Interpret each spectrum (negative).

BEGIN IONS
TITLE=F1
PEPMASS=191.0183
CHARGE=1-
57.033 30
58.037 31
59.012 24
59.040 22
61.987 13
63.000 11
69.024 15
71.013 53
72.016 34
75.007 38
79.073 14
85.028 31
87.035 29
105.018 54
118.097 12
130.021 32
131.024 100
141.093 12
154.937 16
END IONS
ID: Tentative composition C6H7O7-. This scan alone may not settle the call. Some main peaks are unassigned, so the spectrum may be mixed. Retention 352 s. CE 35.

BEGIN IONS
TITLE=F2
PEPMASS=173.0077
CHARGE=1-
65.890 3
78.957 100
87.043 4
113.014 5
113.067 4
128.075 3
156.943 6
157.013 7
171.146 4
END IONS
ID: Likely inorganic or metal-containing ion. Estimated probability 0.80. Retention 660 s. CE 35.

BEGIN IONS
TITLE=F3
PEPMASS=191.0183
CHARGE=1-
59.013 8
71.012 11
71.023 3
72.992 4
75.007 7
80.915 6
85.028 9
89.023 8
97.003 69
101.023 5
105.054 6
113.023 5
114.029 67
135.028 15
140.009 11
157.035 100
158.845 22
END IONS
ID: The ion is C6H7O7-. This scan alone may not settle the call. Some main peaks are unassigned, so the spectrum may be mixed. Retention 403 s. CE 35.

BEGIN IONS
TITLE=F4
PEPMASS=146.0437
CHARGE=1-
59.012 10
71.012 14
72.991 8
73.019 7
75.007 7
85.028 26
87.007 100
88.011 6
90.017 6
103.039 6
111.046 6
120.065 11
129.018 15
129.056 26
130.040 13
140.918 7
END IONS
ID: Precursor loses NH3 to 129.018, C2H5NO2 to 71.012. Retention 433 s. CE 35.

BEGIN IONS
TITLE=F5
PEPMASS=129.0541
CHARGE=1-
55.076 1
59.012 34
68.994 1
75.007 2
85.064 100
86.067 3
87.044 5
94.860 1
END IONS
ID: The ion is C6H9O3-. Retention 123 s. CE 35.

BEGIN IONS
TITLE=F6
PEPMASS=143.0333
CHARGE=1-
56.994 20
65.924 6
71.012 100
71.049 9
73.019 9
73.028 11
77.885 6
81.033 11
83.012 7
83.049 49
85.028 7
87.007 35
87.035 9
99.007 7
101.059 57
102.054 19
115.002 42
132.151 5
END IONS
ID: Possibly a dimer of the ion at 71.012. Precursor loses C2H4 to 115.002. Retention 424 s. CE 35.

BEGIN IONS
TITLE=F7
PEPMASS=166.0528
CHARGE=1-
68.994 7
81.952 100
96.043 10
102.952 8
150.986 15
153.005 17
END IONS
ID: Likely inorganic or metal-containing ion. This scan alone may not settle the call. Estimated probability 0.78. Retention 206 s. CE 35.

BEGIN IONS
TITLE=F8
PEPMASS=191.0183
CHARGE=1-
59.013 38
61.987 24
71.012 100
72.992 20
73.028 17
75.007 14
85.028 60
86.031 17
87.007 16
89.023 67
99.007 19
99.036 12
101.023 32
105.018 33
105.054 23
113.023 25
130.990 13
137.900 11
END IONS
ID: Tentative composition C6H7O7-. This scan alone may not settle the call. Retention 377 s. CE 35.

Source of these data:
Source: Mus musculus
Mass spectrometer: Thermo Q Exactive Orbitrap
Time: embryonic day 10
Genotype: wild type dam
Treatment: 13C-glucose infusion of dam for 3 hours
Material: maternal serum
Health: normal pregnancy (euglycemic)
Data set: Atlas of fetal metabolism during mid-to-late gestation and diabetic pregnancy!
